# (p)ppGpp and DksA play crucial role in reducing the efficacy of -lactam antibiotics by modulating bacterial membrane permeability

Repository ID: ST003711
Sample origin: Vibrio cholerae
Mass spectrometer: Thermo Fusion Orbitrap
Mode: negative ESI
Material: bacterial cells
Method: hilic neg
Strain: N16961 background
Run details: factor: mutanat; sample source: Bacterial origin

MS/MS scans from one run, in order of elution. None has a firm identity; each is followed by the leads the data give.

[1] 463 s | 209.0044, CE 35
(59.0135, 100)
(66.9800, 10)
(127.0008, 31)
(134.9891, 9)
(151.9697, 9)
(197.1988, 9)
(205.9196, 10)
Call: Reads as salt cluster ion (C5H7O6Na2-). (p = 0.96)

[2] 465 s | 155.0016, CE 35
(59.0135, 100) C2H3O2- (loss of CH4O3S)
Call: Ion formula probably C3H7O5S-. This spectrum alone may not be enough to confirm it. (p = 0.84).
Possible structures for C3H8O5S [M-H]- (probability): LLQ, O=S(=O)(O)CC(O)CO: 0.45; 2,2-dihydroxypropane-1-sulfonic acid, CC(O)(O)CS(=O)(=O)O: 0.03; something else: 0.52

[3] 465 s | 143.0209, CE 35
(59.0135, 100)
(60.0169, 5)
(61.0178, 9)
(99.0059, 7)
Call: Ion formula probably C3H3N4O3-. (p = 0.58) The spectrum may be mixed.
